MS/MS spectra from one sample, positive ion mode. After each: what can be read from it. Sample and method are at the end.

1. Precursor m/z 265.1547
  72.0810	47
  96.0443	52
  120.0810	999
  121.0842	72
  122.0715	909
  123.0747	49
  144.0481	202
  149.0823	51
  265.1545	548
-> Likely Phenylalanylvaline, CC(C)C(NC(=O)C(N)Cc1ccccc1)C(=O)O or a close isomer (C14H20N2O3, [M+H]+). Eluted at 1.5 min.

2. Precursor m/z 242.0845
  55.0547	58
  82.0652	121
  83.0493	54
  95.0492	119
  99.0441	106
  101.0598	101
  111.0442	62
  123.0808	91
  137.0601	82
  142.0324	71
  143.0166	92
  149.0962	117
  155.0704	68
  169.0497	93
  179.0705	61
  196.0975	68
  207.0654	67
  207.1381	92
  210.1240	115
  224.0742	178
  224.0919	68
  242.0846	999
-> Best ion formula, uncertain: C11H16NO3S+. Confidence 0.59. Eluted at 1.5 min.
Assigned peaks: 55.0547 = C4H7+; 82.0652 = C5H8N+; 83.0493 = C5H7O+; 95.0492 = C6H7O+; 99.0441 = C5H7O2+; 101.0598 = C5H9O2+; 111.0442 = C6H7O2+; 123.0808 = C8H11O+; 137.0601 = C8H9O2+; 142.0324 = C6H8NOS+; 143.0166 = C6H7O2S+ loss of C5H9NO; 149.0962 = C10H13O+ loss of CH3NO2S; 155.0704 = C8H11O3+ loss of C3H5NS; 179.0705 = C10H11O3+ loss of CH5NS; 196.0975 = C10H14NO3+ loss of CH2S; 224.0742 = C11H14NO2S+ loss of H2O; 242.0846 = C11H16NO3S+ (precursor)

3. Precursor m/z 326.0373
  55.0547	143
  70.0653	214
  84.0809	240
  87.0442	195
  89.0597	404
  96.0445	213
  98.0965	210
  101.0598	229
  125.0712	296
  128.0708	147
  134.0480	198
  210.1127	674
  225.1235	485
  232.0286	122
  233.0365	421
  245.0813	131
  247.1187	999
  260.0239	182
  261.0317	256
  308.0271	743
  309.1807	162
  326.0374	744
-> Best ion formula, uncertain: C11H12N5O3S2+. This scan alone may not settle the call. Confidence 0.73. Eluted at 1.6 min.
Assigned peaks: 55.0547 = C4H7+; 70.0653 = C4H8N+; 87.0442 = C4H7O2+; 96.0445 = C5H6NO+; 101.0598 = C5H9O2+; 125.0712 = C6H9N2O+; 134.0480 = C7H6N2O+•; 232.0286 = C9H6N5OS+ loss of C2H6O2S; 233.0365 = C9H7N5OS+•; 260.0239 = C10H6N5O2S+ loss of CH6OS; 261.0317 = C10H7N5O2S+•; 308.0271 = C11H10N5O2S2+ loss of H2O; 326.0374 = C11H12N5O3S2+ (precursor)

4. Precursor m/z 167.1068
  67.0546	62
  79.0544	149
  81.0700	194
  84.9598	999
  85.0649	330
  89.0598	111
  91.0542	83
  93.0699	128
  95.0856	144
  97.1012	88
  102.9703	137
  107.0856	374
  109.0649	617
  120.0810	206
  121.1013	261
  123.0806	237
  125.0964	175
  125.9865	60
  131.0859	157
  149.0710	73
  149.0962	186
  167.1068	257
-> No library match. No confident formula. Losses from the precursor: H2O to 149.0962, C2H2O to 125.0964, CH2O2 to 121.1013, C2H4O2 to 107.0856. Low-mass fragments fit 149.0962 C10H13O+, 125.0964 C8H13O+, 123.0806 C8H11O+, 121.1013 C9H13+, 120.0810 C8H10N+, 109.0649 C7H9O+, 107.0856 C8H11+, 97.1012 C7H13+, 95.0856 C7H11+, 93.0699 C7H9+, 91.0542 C7H7+, 89.0598 C4H9O2+, 85.0649 C5H9O+, 81.0700 C6H9+, 79.0544 C6H7+, 67.0546 C5H7+. Possible markers: 120.0810 (phenylalanine immonium). Eluted at 1.6 min.

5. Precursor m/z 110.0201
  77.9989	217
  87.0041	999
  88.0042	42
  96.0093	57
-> Probably not a sample metabolite as such: magnesium adduct ion, MgC2H4N3O+. This scan alone may not settle the call. Confidence 0.89. Eluted at 1.6 min.

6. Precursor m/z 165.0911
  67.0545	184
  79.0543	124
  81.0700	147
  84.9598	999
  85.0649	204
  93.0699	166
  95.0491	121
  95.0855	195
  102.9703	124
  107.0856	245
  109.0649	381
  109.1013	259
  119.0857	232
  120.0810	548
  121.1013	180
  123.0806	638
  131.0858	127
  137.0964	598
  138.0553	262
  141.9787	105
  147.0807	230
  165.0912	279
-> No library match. No confident formula. Losses from the precursor: H2O to 147.0807, CO to 137.0964, C2H2O to 123.0806, CH2O2 to 119.0857. Low-mass fragments fit 137.0964 C9H13O+, 131.0858 C10H11+, 123.0806 C8H11O+, 121.1013 C9H13+, 120.0810 C8H10N+, 119.0857 C9H11+, 109.1013 C8H13+, 109.0649 C7H9O+, 107.0856 C8H11+, 95.0855 C7H11+, 95.0491 C6H7O+, 93.0699 C7H9+, 85.0649 C5H9O+, 81.0700 C6H9+, 79.0543 C6H7+, 67.0545 C5H7+. Possible markers: 120.0810 (phenylalanine immonium). Eluted at 1.6 min.

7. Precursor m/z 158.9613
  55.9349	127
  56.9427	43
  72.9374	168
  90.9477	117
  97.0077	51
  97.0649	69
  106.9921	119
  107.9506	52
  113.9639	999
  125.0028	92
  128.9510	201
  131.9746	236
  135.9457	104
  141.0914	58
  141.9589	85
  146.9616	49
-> Likely inorganic or metal-containing ion. Confidence 0.80. Eluted at 1.6 min.

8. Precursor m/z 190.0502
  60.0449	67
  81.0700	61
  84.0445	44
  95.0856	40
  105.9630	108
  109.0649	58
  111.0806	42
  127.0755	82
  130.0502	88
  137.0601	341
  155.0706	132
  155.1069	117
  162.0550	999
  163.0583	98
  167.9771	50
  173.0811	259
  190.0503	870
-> Likely Kynurenic acid, O=C(O)c1cc(=O)c2ccccc2[nH]1 (C10H7NO3, [M+H]+). This scan alone may not settle the call. Confidence 0.72. Eluted at 1.6 min.
Candidates for C10H7NO3 [M+H]+, with the chance of each: Kynurenic acid, O=C(O)c1cc(=O)c2ccccc2[nH]1: 0.72; something else: 0.28
Assigned peaks: 162.0550 = C9H8NO2+ loss of CO; 190.0503 = C10H8NO3+ (precursor)

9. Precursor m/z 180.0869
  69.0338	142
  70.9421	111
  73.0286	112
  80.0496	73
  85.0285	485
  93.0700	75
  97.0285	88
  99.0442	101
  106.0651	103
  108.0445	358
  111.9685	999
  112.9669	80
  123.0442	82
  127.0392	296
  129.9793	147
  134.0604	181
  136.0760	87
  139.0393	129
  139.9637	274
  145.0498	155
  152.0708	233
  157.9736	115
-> The ion is C6H14NO5+. Some main peaks are unassigned, so the spectrum may be mixed. Eluted at 1.6 min.

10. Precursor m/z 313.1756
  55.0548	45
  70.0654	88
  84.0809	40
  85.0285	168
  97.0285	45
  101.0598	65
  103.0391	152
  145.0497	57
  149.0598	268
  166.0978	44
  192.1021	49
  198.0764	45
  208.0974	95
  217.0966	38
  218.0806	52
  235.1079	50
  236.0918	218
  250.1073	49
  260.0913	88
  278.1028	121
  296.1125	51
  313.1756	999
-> Best ion formula, uncertain: C15H25N2O5+. This scan alone may not settle the call. Confidence 0.75. Eluted at 1.6 min.
Assigned peaks: 55.0548 = C4H7+; 70.0654 = C4H8N+; 84.0809 = C5H10N+; 85.0285 = C4H5O2+; 97.0285 = C5H5O2+; 101.0598 = C5H9O2+; 103.0391 = C4H7O3+; 145.0497 = C6H9O4+; 149.0598 = C9H9O2+; 192.1021 = C11H14NO2+; 198.0764 = C9H12NO4+; 208.0974 = C11H14NO3+; 217.0966 = C12H13N2O2+ loss of C3H12O3; 218.0806 = C12H12NO3+ loss of C3H13NO2; 235.1079 = C12H15N2O3+ loss of C3H10O2; 236.0918 = C12H14NO4+ loss of C3H11NO; 250.1073 = C13H16NO4+ loss of C2H9NO; 313.1756 = C15H25N2O5+ (precursor)

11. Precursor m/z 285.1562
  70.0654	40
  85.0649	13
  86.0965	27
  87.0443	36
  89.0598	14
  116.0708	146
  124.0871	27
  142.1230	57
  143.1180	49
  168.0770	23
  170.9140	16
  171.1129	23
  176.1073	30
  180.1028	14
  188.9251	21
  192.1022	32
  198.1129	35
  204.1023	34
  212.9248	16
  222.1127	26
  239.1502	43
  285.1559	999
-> Best ion formula, uncertain: C12H21N4O4+. Class: Carboxylic acids and derivatives. This scan alone may not settle the call. Confidence 0.70. Eluted at 1.7 min.
Assigned peaks: 70.0654 = C4H8N+; 85.0649 = C5H9O+; 86.0965 = C5H12N+; 87.0443 = C4H7O2+; 89.0598 = C4H9O2+; 116.0708 = C5H10NO2+; 124.0871 = C6H10N3+; 142.1230 = C8H16NO+; 143.1180 = C7H15N2O+; 168.0770 = C7H10N3O2+; 171.1129 = C8H15N2O2+; 176.1073 = C11H14NO+; 180.1028 = C10H14NO2+; 192.1022 = C11H14NO2+ loss of CH7N3O2; 198.1129 = C10H16NO3+ loss of C2H5N3O; 239.1502 = C11H19N4O2+ loss of CH2O2; 285.1559 = C12H21N4O4+ (precursor)

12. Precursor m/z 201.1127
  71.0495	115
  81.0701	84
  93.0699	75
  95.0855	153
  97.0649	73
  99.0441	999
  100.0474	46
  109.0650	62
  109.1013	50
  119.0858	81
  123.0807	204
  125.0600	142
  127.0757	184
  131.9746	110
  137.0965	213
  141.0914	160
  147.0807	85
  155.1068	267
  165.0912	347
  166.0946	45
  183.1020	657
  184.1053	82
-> C10H17O4+; most likely C10H16O4 as [M+H]+. No structure assigned. Confidence 0.90. Eluted at 1.7 min.
Candidates for C10H16O4 [M+H]+, with the chance of each: 6,9-dioxo-decanoic acid, CC(=O)CCC(=O)CCCCC(=O)O: 0.31; something else: 0.69
Assigned peaks: 71.0495 = C4H7O+; 81.0701 = C6H9+; 93.0699 = C7H9+; 95.0855 = C7H11+; 97.0649 = C6H9O+; 99.0441 = C5H7O2+; 109.0650 = C7H9O+ loss of C3H8O3; 109.1013 = C8H13+ loss of C2H4O4; 119.0858 = C9H11+ loss of CH6O4; 123.0807 = C8H11O+ loss of C2H6O3; 125.0600 = C7H9O2+ loss of C3H8O2; 127.0757 = C7H11O2+ loss of C3H6O2; 137.0965 = C9H13O+ loss of CH2O2 + H2O; 141.0914 = C8H13O2+ loss of C2H4O2; 147.0807 = C10H11O+ loss of 3 H2O; 155.1068 = C9H15O2+ loss of CH2O2; 165.0912 = C10H13O2+ loss of 2 H2O; 183.1020 = C10H15O3+ loss of H2O

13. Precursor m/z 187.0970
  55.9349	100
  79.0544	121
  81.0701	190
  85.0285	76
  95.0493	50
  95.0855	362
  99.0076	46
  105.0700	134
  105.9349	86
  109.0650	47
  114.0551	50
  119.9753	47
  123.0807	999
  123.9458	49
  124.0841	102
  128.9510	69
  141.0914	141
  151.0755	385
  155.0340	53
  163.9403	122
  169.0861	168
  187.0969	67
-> C9H15O4+; most likely C9H14O4 as [M+H]+. No structure assigned. Confidence 0.82. Eluted at 1.7 min.
Assigned peaks: 79.0544 = C6H7+; 81.0701 = C6H9+; 85.0285 = C4H5O2+; 95.0493 = C6H7O+ loss of C3H8O3; 95.0855 = C7H11+ loss of C2H4O4; 99.0076 = C4H3O3+ loss of C5H12O; 105.0700 = C8H9+ loss of CH6O4; 109.0650 = C7H9O+ loss of C2H6O3; 123.0807 = C8H11O+ loss of CH2O2 + H2O; 141.0914 = C8H13O2+ loss of CH2O2; 151.0755 = C9H11O2+ loss of 2 H2O; 169.0861 = C9H13O3+ loss of H2O; 187.0969 = C9H15O4+ (precursor)

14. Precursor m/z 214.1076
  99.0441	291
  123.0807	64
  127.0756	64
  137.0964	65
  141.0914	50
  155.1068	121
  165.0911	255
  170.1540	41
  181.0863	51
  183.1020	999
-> The ion is C10H16NO4+. Eluted at 1.7 min.

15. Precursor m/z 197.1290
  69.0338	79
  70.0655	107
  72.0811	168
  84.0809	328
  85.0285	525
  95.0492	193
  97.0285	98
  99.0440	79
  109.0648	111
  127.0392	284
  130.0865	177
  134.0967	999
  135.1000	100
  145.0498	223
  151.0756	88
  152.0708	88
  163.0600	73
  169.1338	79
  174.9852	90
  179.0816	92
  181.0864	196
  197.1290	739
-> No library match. Candidate ion formulas, none certain: C10H17N2O2+ (score 0.49, explains 72%). Low-mass fragments fit 169.1338 C9H17N2O+, 152.0708 C8H10NO2+, 151.0756 C9H11O2+, 134.0967 C9H12N+, 130.0865 C6H12NO2+, 109.0648 C7H9O+, 99.0440 C5H7O2+, 97.0285 C5H5O2+, 95.0492 C6H7O+, 85.0285 C4H5O2+, 84.0809 C5H10N+, 72.0811 C4H10N+, 70.0655 C4H8N+, 69.0338 C4H5O+. Possible markers: 84.0809 (lysine or pipecolate immonium). Eluted at 1.7 min.

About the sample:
Organism: Homo sapiens
Mass spectrometer: Q Exactive
Study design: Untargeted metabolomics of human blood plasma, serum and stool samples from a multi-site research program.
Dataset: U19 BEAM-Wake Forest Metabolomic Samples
